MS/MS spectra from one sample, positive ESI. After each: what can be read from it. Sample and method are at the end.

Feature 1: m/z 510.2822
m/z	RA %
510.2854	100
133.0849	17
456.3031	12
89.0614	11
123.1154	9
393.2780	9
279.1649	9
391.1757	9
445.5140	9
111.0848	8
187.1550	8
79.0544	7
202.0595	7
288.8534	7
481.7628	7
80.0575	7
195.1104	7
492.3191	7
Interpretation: Best ion formula, uncertain: C28H41NNaO6+. Another ion of the same compound would help confirm this. Retention 4.2 min.

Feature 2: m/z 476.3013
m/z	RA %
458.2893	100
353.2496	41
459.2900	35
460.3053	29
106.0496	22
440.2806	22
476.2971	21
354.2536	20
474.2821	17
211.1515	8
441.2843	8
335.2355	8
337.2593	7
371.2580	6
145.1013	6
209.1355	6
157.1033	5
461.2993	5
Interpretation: The ion is C27H42NO6+. This scan alone may not settle the call. Retention 4.3 min.

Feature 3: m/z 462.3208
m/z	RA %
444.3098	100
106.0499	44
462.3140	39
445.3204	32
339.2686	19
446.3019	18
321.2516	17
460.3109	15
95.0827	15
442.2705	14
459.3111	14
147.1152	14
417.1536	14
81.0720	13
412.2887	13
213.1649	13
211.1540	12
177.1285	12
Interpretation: Best ion formula, uncertain: C27H44NO5+. Retention 4.3 min.

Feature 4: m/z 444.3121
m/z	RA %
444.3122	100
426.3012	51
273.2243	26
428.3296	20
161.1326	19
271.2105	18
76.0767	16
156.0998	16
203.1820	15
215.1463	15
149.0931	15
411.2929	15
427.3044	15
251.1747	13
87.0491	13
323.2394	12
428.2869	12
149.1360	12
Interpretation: Best ion formula, uncertain: C27H42NO4+. Retention 4.3 min.

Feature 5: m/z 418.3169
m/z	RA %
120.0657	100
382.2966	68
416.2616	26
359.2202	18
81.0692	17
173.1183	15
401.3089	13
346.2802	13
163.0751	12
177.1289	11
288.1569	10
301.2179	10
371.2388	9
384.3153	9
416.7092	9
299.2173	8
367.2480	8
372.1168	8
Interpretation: Best ion formula, uncertain: C22H44NO6+. Estimated probability 0.61. Retention 4.3 min.
Peak assignments: 120.0657 = C4H10NO3+; 173.1183 = C9H17O3+; 177.1289 = C12H17O+; 301.2179 = C20H29O2+; 382.2966 = C22H40NO4+

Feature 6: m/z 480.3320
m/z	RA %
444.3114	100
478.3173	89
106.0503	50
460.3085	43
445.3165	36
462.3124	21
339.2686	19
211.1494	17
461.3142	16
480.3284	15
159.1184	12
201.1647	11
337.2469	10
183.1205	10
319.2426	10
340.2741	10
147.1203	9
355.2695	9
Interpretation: Likely Ser-DCA, CC(CCC(=O)NC(CO)C(=O)O)C1CCC2C3CCC4CC(O)CCC4(C)C3CC(O)C12C or a close isomer (C27H45NO6, [M+H]+). Estimated probability 0.73. Retention 4.4 min.
Peak assignments: 106.0503 = C3H8NO3+; 159.1184 = C12H15+; 201.1647 = C15H21+; 211.1494 = C16H19+; 319.2426 = C24H31+; 339.2686 = C24H35O+; 444.3114 = C27H42NO4+

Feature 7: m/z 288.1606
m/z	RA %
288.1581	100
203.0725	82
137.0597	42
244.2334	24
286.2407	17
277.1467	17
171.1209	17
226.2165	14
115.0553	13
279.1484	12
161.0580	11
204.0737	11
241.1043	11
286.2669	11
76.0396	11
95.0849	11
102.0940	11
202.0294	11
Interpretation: By mass alone: 115.0553 C9H7+, 76.0396 C2H6NO2+. Candidate ion formulas, none certain: C17H22NO3+, score 0.11. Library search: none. Retention 4.4 min.

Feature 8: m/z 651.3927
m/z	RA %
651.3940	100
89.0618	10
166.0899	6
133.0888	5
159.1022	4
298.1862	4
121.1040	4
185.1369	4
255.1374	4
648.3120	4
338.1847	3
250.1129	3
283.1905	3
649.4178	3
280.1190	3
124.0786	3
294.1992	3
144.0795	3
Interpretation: Best ion formula, uncertain: C30H60NaO13+. Another ion of the same compound would help confirm this. Retention 4.4 min.

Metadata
Source: Homo sapiens
Instrument: maXis
Study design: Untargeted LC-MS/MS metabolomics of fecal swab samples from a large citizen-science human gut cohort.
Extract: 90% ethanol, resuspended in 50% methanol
Material: feces
Clinical group: unhealthy (not otherwise specified)
Study: AmericanGut3K dataset
